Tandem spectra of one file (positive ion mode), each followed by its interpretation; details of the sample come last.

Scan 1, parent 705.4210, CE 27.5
67.055 ... 596 C5H7+
79.055 ... 455 C6H7+
81.071 ... 702 C6H9+
91.055 ... 457 C7H7+
93.070 ... 530 C7H9+
95.086 ... 448 C7H11+
105.070 ... 416 C8H9+
107.086 ... 314 C8H11+
119.086 ... 409 C9H11+
131.086 ... 355 C10H11+
133.101 ... 295 C10H13+
145.101 ... 311 C11H13+
529.389 ... 1000 C33H53O5+ (C6H8O6 lost)
705.422 ... 486 C39H61O11+ (precursor)
Annotation?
Best ion formula, uncertain: C39H61O11+.

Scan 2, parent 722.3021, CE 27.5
72.045 ... 204
81.034 ... 173 C5H5O+
90.056 ... 335
98.024 ... 216
109.029 ... 291 C6H5O2+
116.035 ... 184
124.076 ... 236
142.087 ... 176
184.097 ... 344 C9H14NO3+
202.108 ... 1000 C9H16NO4+
220.118 ... 221 C9H18NO5+
262.129 ... 181 C11H20NO6+
328.139 ... 717 C15H22NO7+
364.161 ... 239 C15H26NO9+
What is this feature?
Best ion formula, uncertain: C35H48NO15+.

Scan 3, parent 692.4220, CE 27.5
67.055 ... 632 C5H7+
71.050 ... 236 C4H7O+
79.055 ... 273 C6H7+
81.071 ... 1000 C6H9+
91.055 ... 247 C7H7+
93.071 ... 352 C7H9+
107.086 ... 248 C8H11+
123.117 ... 154 C9H15+
133.102 ... 212 C10H13+
269.175 ... 262 C15H25O4+
301.201 ... 184 C16H29O5+
437.291 ... 752 C25H41O6+
463.306 ... 337
495.333 ... 929 C28H47O7+ (C6H15NO6 lost)
Annotation?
Best ion formula, uncertain: C34H62NO13+.

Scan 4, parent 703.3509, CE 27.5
72.082 ... 229 C4H10N+
84.081 ... 820 C5H10N+
96.045 ... 166 C5H6NO+
126.055 ... 169 C6H8NO2+
129.102 ... 580 C6H13N2O+
138.055 ... 1000 C7H8NO2+
144.066 ... 181 C6H10NO3+
144.102 ... 288 C7H14NO2+
168.066 ... 164 C8H10NO3+
218.150 ... 403 C9H20N3O3+
258.145 ... 167 C11H20N3O4+
329.171 ... 138 C15H25N2O6+
347.193 ... 161 C14H27N4O6+
703.351 ... 630 C30H51N6O13+ (precursor)
What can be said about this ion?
Best ion formula, uncertain: C30H51N6O13+.

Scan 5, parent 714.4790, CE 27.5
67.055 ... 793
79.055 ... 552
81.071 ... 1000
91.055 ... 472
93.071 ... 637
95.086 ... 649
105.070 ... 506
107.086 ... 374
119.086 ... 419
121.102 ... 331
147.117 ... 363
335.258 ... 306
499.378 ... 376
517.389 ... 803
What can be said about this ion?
Low-mass fragments fit 121.102 C9H13+, 119.086 C9H11+, 107.086 C8H11+, 105.070 C8H9+, 95.086 C7H11+, 93.071 C7H9+, 91.055 C7H7+. No formula scored well. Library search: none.

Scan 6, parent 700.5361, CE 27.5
67.055 ... 128 C5H7+
69.071 ... 75 C5H9+
79.055 ... 100 C6H7+
81.071 ... 113 C6H9+
82.066 ... 74 C5H8N+
91.055 ... 83 C7H7+
93.071 ... 121 C7H9+
94.066 ... 200 C6H8N+
95.074 ... 107
95.086 ... 80 C7H11+
236.238 ... 85 C16H30N+
248.237 ... 1000 C17H30N+
502.463 ... 261 C33H60NO2+ (C6H14O7 lost)
520.474 ... 145 C33H62NO3+ (C6H12O6 lost)
What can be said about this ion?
Likely the lipid HexCer 33:2;O3 (C39H73NO9, [M+H]+).

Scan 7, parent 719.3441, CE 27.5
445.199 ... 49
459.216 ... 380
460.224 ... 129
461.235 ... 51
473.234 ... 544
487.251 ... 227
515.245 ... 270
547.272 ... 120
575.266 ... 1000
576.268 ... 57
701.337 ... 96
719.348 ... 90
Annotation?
Tentative formulas, best first: C42H47N4O7+ (97% of fragment height); C33H57N2O11P2+ (100% of fragment height). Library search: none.

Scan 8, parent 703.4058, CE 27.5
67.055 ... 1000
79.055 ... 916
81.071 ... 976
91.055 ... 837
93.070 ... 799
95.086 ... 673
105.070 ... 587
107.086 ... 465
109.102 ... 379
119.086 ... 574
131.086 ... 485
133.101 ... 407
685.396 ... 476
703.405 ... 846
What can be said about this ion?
Mass differences fit H2O to 685.396. Low-mass fragments fit 133.101 C10H13+, 131.086 C10H11+, 119.086 C9H11+, 109.102 C8H13+, 107.086 C8H11+, 105.070 C8H9+, 95.086 C7H11+, 93.070 C7H9+, 91.055 C7H7+, 79.055 C6H7+. No formula scored well. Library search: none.

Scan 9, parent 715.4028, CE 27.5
61.029 ... 52 C2H5O2+
67.055 ... 57 C5H7+
69.034 ... 35 C4H5O+
73.029 ... 41 C3H5O2+
81.071 ... 40 C6H9+
85.029 ... 49 C4H5O2+
91.055 ... 64 C7H7+
93.071 ... 40 C7H9+
95.086 ... 38 C7H11+
97.029 ... 45 C5H5O2+
133.101 ... 56 C10H13+
219.099 ... 51 C11H16NaO3+
519.293 ... 109 C27H44NaO8+ (C11H16O3 lost)
715.403 ... 1000 C38H60NaO11+ (precursor)
Annotation?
Likely formula C38H60O11 ([M+Na]+, ion C38H60NaO11+).

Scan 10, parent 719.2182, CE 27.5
81.034 ... 244 C5H5O+
91.055 ... 704 C7H7+
109.029 ... 298 C6H5O2+
115.055 ... 86 C9H7+
117.070 ... 78 C9H9+
119.050 ... 61 C8H7O+
127.039 ... 345 C6H7O3+
133.065 ... 99 C9H9O+
161.060 ... 1000 C10H9O2+
169.050 ... 135 C8H9O4+
171.045 ... 73 C11H7O2+
179.070 ... 158 C10H11O3+
189.054 ... 87 C11H9O3+
229.070 ... 73
Which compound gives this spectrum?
Best ion formula, uncertain: C34H39O17+.

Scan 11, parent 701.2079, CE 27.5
81.034 ... 846 C5H5O+
85.029 ... 134 C4H5O2+
91.055 ... 1000 C7H7+
99.045 ... 124 C5H7O2+
109.029 ... 455 C6H5O2+
115.055 ... 175 C9H7+
117.070 ... 357 C9H9+
119.050 ... 212 C8H7O+
127.039 ... 561 C6H7O3+
145.065 ... 154 C10H9O+
161.060 ... 433 C10H9O2+
169.050 ... 215 C8H9O4+
171.044 ... 172 C11H7O2+
189.055 ... 253 C11H9O3+
Annotation?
Likely formula C34H36O16 ([M+H]+, ion C34H37O16+).

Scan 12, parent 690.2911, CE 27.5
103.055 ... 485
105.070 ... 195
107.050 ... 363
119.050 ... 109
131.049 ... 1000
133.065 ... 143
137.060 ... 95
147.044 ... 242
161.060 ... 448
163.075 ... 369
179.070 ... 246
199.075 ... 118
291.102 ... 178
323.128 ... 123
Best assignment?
Tentative formulas, best first: C38H44NO11+ (98% of fragment height). The first would be C38H43NO11 as [M+H]+. Assuming C38H44NO11+: fragments: 323.128 C20H19O4+, 291.102 C19H15O3+, 199.075 C13H11O2+, 179.070 C10H11O3+, 163.075 C10H11O2+, 161.060 C10H9O2+, 147.044 C9H7O2+, 137.060 C8H9O2+, 133.065 C9H9O+, 131.049 C9H7O+, 119.050 C8H7O+, 107.050 C7H7O+, 105.070 C8H9+, 103.055 C8H7+. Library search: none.

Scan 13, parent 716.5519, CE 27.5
57.071 ... 290 C4H9+
69.071 ... 47 C5H9+
71.086 ... 276 C5H11+
73.066 ... 90 C4H9O+
83.086 ... 57 C6H11+
85.102 ... 178 C6H13+
87.045 ... 104 C4H7O2+
89.060 ... 1000 C4H9O2+
97.102 ... 53 C7H13+
117.091 ... 98 C6H13O2+
133.086 ... 585 C6H13O3+
177.112 ... 250 C8H17O4+
221.139 ... 52 C10H21O5+
285.280 ... 53 C18H37O2+
Annotation?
Tentatively CCCCCCCCCCCCCCOCCOCCOCCOCCOCCOCCOCCOCCOCCOCCOCCO or a related isomer (C36H74O12, [M+NH4]+). Class: Organooxygen compounds.
Ranked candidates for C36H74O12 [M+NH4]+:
- CCCCCCCCCCCCCCOCCOCCOCCOCCOCCOCCOCCOCCOCCOCCOCCO: 55%
- none of these: 45%

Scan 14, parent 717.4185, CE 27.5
61.029 ... 60 C2H5O2+
67.055 ... 58 C5H7+
69.034 ... 31 C4H5O+
73.029 ... 40 C3H5O2+
79.055 ... 37 C6H7+
81.071 ... 51 C6H9+
85.029 ... 46 C4H5O2+
91.040 ... 32 C3H7O3+
93.070 ... 51 C7H9+
95.086 ... 38 C7H11+
97.029 ... 47 C5H5O2+
439.194 ... 41 C20H32NaO9+
519.293 ... 85 C27H44NaO8+ (C11H18O3 lost)
717.418 ... 1000 C38H62NaO11+ (precursor)
What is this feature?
Likely formula C38H62O11 ([M+Na]+, ion C38H62NaO11+).

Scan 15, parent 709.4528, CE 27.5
55.055 ... 195 C4H7+
67.055 ... 772 C5H7+
79.055 ... 415 C6H7+
81.034 ... 265 C5H5O+
81.071 ... 1000 C6H9+
91.055 ... 274 C7H7+
93.071 ... 457 C7H9+
95.086 ... 361 C7H11+
105.070 ... 166 C8H9+
107.086 ... 255 C8H11+
121.101 ... 183 C9H13+
243.159 ... 236 C13H23O4+
335.258 ... 587 C21H35O3+
503.373 ... 448 C31H51O5+
What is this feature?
Best ion formula, uncertain: C39H65O11+.

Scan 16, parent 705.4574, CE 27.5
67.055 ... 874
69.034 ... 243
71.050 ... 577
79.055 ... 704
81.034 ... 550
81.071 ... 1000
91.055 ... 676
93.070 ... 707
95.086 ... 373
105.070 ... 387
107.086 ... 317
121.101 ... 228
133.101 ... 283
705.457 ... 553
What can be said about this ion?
Low-mass fragments fit 133.101 C10H13+, 121.101 C9H13+, 107.086 C8H11+, 105.070 C8H9+, 95.086 C7H11+, 93.070 C7H9+, 91.055 C7H7+, 81.071 C6H9+, 81.034 C5H5O+, 79.055 C6H7+. No formula scored well. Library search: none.

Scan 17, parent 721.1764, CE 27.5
85.029 ... 284 C4H5O2+
107.050 ... 587 C7H7O+
119.049 ... 251 C8H7O+
121.029 ... 311 C7H5O2+
139.039 ... 326 C7H7O3+
231.065 ... 344 C13H11O4+
271.024 ... 215
273.076 ... 373 C15H13O5+
285.040 ... 376 C15H9O6+
287.055 ... 286 C15H11O6+
289.034 ... 206 C14H9O7+
299.055 ... 356 C16H11O6+
391.081 ... 246 C22H15O7+
559.124 ... 1000 C30H23O11+ (C6H10O5 lost)
Annotation?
Likely formula C36H32O16 ([M+H]+, ion C36H33O16+).

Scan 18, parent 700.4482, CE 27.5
57.071 ... 380 C4H9+
61.029 ... 131 C2H5O2+
67.055 ... 112 C5H7+
71.086 ... 320 C5H11+
81.071 ... 180 C6H9+
85.029 ... 171 C4H5O2+
85.102 ... 180 C6H13+
91.040 ... 111 C3H7O3+
95.086 ... 244 C7H11+
163.060 ... 109 C6H11O5+
184.074 ... 214 C9H12O4+•
267.269 ... 239 C18H35O+
341.305 ... 1000 C21H41O3+
359.316 ... 244 C21H43O4+
Identity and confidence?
Best ion formula, uncertain: C33H66NO14+.

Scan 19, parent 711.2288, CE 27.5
122.036 ... 107 C7H6O2+•
137.060 ... 1000 C8H9O2+
153.055 ... 267 C8H9O3+
161.060 ... 425 C10H9O2+
179.071 ... 130 C10H11O3+
199.075 ... 133 C13H11O2+
203.086 ... 153 C16H11+
231.081 ... 308 C17H11O+
248.083 ... 126 C17H12O2+•
259.076 ... 203 C18H11O2+
260.083 ... 163 C18H12O2+•
263.107 ... 111 C18H15O2+
291.102 ... 637 C19H15O3+
323.128 ... 563 C20H19O4+
Identity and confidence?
Best ion formula, uncertain: C36H39O15+.

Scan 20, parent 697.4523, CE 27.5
67.055 ... 796 C5H7+
69.071 ... 362 C5H9+
79.055 ... 570 C6H7+
81.071 ... 1000 C6H9+
91.055 ... 457 C7H7+
93.071 ... 916 C7H9+
95.086 ... 589 C7H11+
105.070 ... 493 C8H9+
119.086 ... 320 C9H11+
121.102 ... 414 C9H13+
131.086 ... 353 C10H11+
145.101 ... 324 C11H13+
335.257 ... 435
517.390 ... 465 C32H53O5+ (C6H12O6 lost)
Which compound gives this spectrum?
Best ion formula, uncertain: C38H65O11+.

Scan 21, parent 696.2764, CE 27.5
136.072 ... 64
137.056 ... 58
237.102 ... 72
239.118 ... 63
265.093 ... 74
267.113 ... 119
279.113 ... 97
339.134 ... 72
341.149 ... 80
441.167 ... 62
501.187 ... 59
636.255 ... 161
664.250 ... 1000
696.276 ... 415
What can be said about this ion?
Mass differences fit CH4O to 664.250, C2H4O2 to 636.255. Tentative formulas, best first: C35H42N3O12+ (93% of fragment height). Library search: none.

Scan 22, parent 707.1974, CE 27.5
85.029 ... 128 C4H5O2+
107.050 ... 1000 C7H7O+
119.049 ... 584 C8H7O+
123.044 ... 359 C7H7O2+
139.039 ... 145 C7H7O3+
147.044 ... 341 C9H7O2+
151.039 ... 210 C8H7O3+
231.065 ... 744 C13H11O4+
255.065 ... 162 C15H11O4+
273.076 ... 334 C15H13O5+
287.055 ... 252 C15H11O6+
363.086 ... 161 C21H15O6+
391.080 ... 184
409.092 ... 179 C22H17O8+
Annotation?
Likely formula C36H34O15 ([M+H]+, ion C36H35O15+).
Ranked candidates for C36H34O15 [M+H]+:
- OCC1OC(OC2=Cc3c(O)cc(O)c(C4c5c(O)cc(O)cc5OC(c5ccc(O)cc5)C4O)c3OC2c2ccc(O)cc2)C(O)C(O)C1O: 31%
- O=C1Cc2c(O)cc(O)c(C3c4c(cc(O)c(C5OC(CO)C(O)C(O)C5O)c4O)OC(c4cccc(O)c4)C3O)c2OC1c1cccc(O)c1 (in silico): 4%
- none of these: 65%

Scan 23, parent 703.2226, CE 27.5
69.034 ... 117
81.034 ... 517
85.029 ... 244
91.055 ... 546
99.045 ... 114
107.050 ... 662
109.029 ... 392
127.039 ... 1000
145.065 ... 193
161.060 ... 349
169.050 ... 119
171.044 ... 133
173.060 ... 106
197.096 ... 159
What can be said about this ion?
Tentative formulas, best first: C34H39O16+ (89% of fragment height). The first would be C34H38O16 as [M+H]+. Assuming C34H39O16+: main product ions: 197.096 C14H13O+, 173.060 C11H9O2+, 171.044 C11H7O2+, 169.050 C8H9O4+, 161.060 C10H9O2+, 145.065 C10H9O+, 127.039 C6H7O3+, 109.029 C6H5O2+, 107.050 C7H7O+, 99.045 C5H7O2+, 91.055 C7H7+, 85.029 C4H5O2+, 81.034 C5H5O+, 69.034 C4H5O+. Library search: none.

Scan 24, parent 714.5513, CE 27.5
67.055 ... 133 C5H7+
79.055 ... 117 C6H7+
81.071 ... 103 C6H9+
82.066 ... 77 C5H8N+
91.055 ... 93 C7H7+
93.071 ... 108 C7H9+
94.066 ... 200 C6H8N+
95.074 ... 87
95.086 ... 85 C7H11+
234.222 ... 86 C16H28N+
262.253 ... 1000 C18H32N+
280.264 ... 76 C18H34NO+
516.478 ... 304 C34H62NO2+ (C6H14O7 lost)
534.488 ... 183 C34H64NO3+ (C6H12O6 lost)
Which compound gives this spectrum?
A weak lead: HexCer 34:2;O3, C40H75NO9, [M+H]+.

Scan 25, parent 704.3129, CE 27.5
71.050 ... 106 C4H7O+
79.055 ... 45 C6H7+
81.071 ... 149 C6H9+
85.029 ... 58 C4H5O2+
93.071 ... 104 C7H9+
107.050 ... 1000 C7H7O+
107.086 ... 75 C8H11+
109.029 ... 50 C6H5O2+
127.039 ... 61 C6H7O3+
135.117 ... 140 C10H15+
153.128 ... 652 C10H17O+
What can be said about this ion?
Likely formula C32H46O16 ([M+NH4]+, ion C32H50NO16+).

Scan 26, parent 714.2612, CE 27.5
69.034 ... 379 C4H5O+
81.034 ... 517 C5H5O+
85.029 ... 527 C4H5O2+
87.008 ... 161 C3H3O3+
97.029 ... 369 C5H5O2+
99.045 ... 152 C5H7O2+
109.029 ... 870 C6H5O2+
127.039 ... 1000 C6H7O3+
141.018 ... 237 C6H5O4+
145.050 ... 229 C6H9O4+
195.102 ... 242 C11H15O3+
231.050 ... 195 C9H11O7+
357.082 ... 193 C15H17O10+
375.093 ... 150 C15H19O11+
What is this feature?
Likely formula C32H40O17 ([M+NH4]+, ion C32H44NO17+).

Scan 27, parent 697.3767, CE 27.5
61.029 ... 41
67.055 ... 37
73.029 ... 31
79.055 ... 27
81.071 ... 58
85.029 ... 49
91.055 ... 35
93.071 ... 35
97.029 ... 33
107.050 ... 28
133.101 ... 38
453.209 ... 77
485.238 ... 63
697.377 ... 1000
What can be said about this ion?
Low-mass fragments fit 133.101 C10H13+, 107.050 C7H7O+, 93.071 C7H9+, 91.055 C7H7+, 85.029 C4H5O2+, 81.071 C6H9+, 79.055 C6H7+, 73.029 C3H5O2+. No formula scored well. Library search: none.

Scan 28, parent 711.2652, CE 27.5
91.055 ... 158 C7H7+
107.050 ... 155 C7H7O+
119.050 ... 125 C8H7O+
137.060 ... 343 C8H9O2+
147.044 ... 133 C9H7O2+
167.070 ... 1000 C9H11O3+
175.076 ... 603 C11H11O2+
187.075 ... 186 C12H11O2+
191.070 ... 139 C11H11O3+
193.086 ... 295 C11H13O3+
199.076 ... 151 C13H11O2+
321.112 ... 146 C20H17O4+
339.123 ... 138 C20H19O5+
353.138 ... 195 C21H21O5+
What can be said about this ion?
Best ion formula, uncertain: C37H43O14+.

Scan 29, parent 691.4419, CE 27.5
55.055 ... 280 C4H7+
67.055 ... 882 C5H7+
79.055 ... 592 C6H7+
81.034 ... 462 C5H5O+
81.071 ... 1000 C6H9+
83.050 ... 294 C5H7O+
91.055 ... 454 C7H7+
93.071 ... 664 C7H9+
95.086 ... 520 C7H11+
105.071 ... 305 C8H9+
107.086 ... 365 C8H11+
121.102 ... 243 C9H13+
335.258 ... 338 C21H35O3+
529.390 ... 501 C33H53O5+ (C6H10O5 lost)
What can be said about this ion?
Best ion formula, uncertain: C39H63O10+.

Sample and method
Species named by the depositors: Arundina graminifolia
MS platform: Q Exactive
Title: Reference metabolome of Arundina graminifolia, several tissues, redundant spectra removed
